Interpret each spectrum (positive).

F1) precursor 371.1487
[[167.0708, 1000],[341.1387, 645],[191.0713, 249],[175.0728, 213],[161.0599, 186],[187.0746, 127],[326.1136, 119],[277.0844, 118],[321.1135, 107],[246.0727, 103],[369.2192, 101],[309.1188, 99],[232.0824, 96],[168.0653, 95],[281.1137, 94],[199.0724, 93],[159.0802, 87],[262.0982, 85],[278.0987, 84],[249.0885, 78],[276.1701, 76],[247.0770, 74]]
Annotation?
Best ion formula, uncertain: C21H23O6+. Eluted at 3.5 min.
Peak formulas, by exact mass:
159.0802 C11H11O+
161.0599 C10H9O2+
167.0708 C9H11O3+
187.0746 C12H11O2+
191.0713 C11H11O3+
277.0844 C18H13O3+ (C3H10O3 lost)
321.1135 C20H17O4+ (CH6O2 lost)
326.1136 C19H18O5+•
341.1387 C20H21O5+ (CH2O lost)

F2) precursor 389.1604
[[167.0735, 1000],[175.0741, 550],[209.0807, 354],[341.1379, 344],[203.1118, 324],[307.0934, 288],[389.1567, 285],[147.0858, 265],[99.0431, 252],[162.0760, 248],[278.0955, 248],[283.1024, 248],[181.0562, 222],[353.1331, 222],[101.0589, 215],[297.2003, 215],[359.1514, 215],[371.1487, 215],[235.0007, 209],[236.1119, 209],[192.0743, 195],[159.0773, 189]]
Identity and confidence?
Ion formula C21H25O7+; adduct and structure open. This scan alone may not settle the call. Much of the strong signal is not assigned to this ion. Eluted at 3.5 min.

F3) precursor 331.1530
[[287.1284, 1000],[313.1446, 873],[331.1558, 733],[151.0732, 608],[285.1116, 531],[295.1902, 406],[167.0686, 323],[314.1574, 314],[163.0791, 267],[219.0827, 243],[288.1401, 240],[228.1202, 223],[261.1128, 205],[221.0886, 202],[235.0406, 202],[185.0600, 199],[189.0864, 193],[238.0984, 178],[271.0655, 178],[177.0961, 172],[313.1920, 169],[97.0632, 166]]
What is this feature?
C19H23O5+; most likely C19H22O5 as [M+H]+. No structure assigned. Much of the strong signal is not assigned to this ion. Eluted at 3.6 min.

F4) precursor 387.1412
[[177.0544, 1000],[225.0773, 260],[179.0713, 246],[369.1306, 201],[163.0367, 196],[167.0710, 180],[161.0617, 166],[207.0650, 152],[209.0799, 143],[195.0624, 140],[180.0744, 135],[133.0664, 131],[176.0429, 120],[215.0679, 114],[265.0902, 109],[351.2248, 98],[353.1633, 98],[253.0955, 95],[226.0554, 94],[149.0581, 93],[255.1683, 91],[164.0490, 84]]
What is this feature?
Best ion formula, uncertain: C21H23O7+. This scan alone may not settle the call. Eluted at 3.6 min.
Candidates, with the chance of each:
Nitidanin, COc1cc(C2Oc3cc(C=CCO)cc(OC)c3OC2CO)cc(OC)c1O as [M+H-H2O]+: 0.08
COc1cc(C=CC(=O)CC(=O)CC(O)c2ccc(O)c(OC)c2)ccc1O as [M+H]+: 0.06
none of these: 0.86
Peak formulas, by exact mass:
167.0710 C9H11O3+
177.0544 C10H9O3+
179.0713 C10H11O3+
207.0650 C11H11O4+
209.0799 C11H13O4+
369.1306 C21H21O6+ (H2O lost)

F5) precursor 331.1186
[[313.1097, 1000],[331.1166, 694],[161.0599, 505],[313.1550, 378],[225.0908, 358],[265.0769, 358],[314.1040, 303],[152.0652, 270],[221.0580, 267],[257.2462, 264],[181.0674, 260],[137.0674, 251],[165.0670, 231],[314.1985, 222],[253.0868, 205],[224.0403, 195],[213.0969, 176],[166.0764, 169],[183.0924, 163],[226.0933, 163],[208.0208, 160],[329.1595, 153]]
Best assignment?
Best ion formula, uncertain: C18H19O6+. This scan alone may not settle the call. Much of the strong signal is not assigned to this ion. Eluted at 3.6 min.

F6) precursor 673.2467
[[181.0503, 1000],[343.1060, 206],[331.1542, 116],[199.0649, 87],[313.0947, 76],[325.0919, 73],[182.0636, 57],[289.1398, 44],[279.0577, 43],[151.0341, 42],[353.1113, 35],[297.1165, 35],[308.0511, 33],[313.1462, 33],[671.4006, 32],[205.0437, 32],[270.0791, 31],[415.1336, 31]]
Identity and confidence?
C34H41O14+; most likely C34H40O14 as [M+H]+. No structure assigned. This scan alone may not settle the call. Eluted at 3.7 min.
Peak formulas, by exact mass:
181.0503 C9H9O4+
279.0577 C6H15O12+
325.0919 C15H17O8+
331.1542 C19H23O5+

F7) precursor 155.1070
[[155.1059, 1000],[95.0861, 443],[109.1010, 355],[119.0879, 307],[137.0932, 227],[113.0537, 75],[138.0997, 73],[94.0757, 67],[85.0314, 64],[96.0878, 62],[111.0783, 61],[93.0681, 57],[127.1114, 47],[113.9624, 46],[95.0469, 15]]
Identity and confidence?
Ion formula C9H15O2+; adduct and structure open. This scan alone may not settle the call. Eluted at 3.7 min.

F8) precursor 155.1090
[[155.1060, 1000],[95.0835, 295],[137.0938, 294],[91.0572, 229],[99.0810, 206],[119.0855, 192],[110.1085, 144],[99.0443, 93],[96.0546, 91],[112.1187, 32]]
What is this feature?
Fragments with one fitting formula: 99.0810 C6H11O+. No formula scored well. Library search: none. Eluted at 3.7 min.

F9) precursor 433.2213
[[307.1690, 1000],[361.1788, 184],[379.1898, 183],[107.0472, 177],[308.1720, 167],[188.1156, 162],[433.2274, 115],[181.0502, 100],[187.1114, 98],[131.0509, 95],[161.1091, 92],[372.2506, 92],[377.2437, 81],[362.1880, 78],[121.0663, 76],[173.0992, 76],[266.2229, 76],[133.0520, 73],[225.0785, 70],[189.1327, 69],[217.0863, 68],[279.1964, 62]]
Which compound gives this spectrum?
Best ion formula, uncertain: C24H33O7+. This scan alone may not settle the call. Eluted at 3.7 min.
Peak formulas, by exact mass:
181.0502 C9H9O4+
187.1114 C13H15O+
217.0863 C13H13O3+
279.1964 C17H27O3+
307.1690 C21H23O2+
361.1788 C24H25O3+ (H8O4 lost)
379.1898 C24H27O4+ (3 H2O lost)

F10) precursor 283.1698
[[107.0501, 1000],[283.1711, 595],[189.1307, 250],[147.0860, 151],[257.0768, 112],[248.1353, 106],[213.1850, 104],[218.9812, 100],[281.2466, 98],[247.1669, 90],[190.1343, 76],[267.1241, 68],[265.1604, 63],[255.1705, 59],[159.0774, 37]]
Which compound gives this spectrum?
Best ion formula, uncertain: C19H23O2+. Eluted at 3.8 min.
Peak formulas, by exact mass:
107.0501 C7H7O+
265.1604 C19H21O+ (H2O lost)
283.1711 C19H23O2+ precursor

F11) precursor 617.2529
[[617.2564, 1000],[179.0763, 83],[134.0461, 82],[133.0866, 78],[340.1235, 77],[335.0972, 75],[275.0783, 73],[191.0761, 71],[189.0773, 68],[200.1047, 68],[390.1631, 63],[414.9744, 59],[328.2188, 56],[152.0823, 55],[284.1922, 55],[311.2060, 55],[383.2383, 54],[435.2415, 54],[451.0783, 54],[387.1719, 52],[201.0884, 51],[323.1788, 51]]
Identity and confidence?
Best ion formula, uncertain: C30H42NaO12+. This scan alone may not settle the call. Eluted at 3.8 min.

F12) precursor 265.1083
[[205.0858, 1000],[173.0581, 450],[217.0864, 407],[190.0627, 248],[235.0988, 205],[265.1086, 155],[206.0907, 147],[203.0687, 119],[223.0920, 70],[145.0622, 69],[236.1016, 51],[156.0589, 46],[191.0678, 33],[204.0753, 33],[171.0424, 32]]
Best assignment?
Ion formula C14H17O5+; adduct and structure open. This scan alone may not settle the call. Eluted at 3.8 min.
Peak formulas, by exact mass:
190.0627 C11H10O3+•
203.0687 C12H11O3+ (C2H6O2 lost)
205.0858 C12H13O3+ (C2H4O2 lost)
217.0864 C13H13O3+ (CH4O2 lost)
265.1086 C14H17O5+ precursor

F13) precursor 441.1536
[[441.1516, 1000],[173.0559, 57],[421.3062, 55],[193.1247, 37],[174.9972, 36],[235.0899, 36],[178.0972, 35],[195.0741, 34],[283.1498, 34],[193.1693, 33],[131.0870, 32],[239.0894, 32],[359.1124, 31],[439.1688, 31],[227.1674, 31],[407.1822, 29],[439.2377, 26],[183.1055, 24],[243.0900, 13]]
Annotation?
Best ion formula, uncertain: C22H26NaO8+. This scan alone may not settle the call. Eluted at 3.8 min.

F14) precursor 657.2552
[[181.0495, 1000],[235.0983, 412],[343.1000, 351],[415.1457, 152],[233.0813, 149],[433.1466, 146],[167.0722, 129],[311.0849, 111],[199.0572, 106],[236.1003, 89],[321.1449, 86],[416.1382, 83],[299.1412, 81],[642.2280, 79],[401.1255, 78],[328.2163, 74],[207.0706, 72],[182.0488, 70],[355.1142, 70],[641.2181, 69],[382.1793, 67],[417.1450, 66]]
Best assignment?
Best ion formula, uncertain: C34H41O13+. This scan alone may not settle the call. Eluted at 3.9 min.
Peak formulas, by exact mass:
181.0495 C9H9O4+
233.0813 C13H13O4+
299.1412 C22H19O+
343.1000 C15H19O9+
415.1457 C15H27O13+
433.1466 C22H25O9+
641.2181 C33H37O13+ (CH4 lost)

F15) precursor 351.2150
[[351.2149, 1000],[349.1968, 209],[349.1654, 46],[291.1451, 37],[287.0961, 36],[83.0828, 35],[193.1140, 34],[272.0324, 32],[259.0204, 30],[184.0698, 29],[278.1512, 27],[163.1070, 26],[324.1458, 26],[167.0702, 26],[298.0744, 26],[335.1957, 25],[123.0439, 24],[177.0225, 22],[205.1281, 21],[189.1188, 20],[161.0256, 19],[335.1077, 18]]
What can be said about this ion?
Ion formula C20H31O5+; adduct and structure open. This scan alone may not settle the call. Eluted at 3.9 min.

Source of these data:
Source: Homo sapiens
Mass spectrometer: maXis
Preparation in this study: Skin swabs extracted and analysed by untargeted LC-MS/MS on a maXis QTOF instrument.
Sample: clinical group: psoriasis; material: skin swab
Title: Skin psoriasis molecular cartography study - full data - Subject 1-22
Keywords: Skin, Psoriasis
Accession: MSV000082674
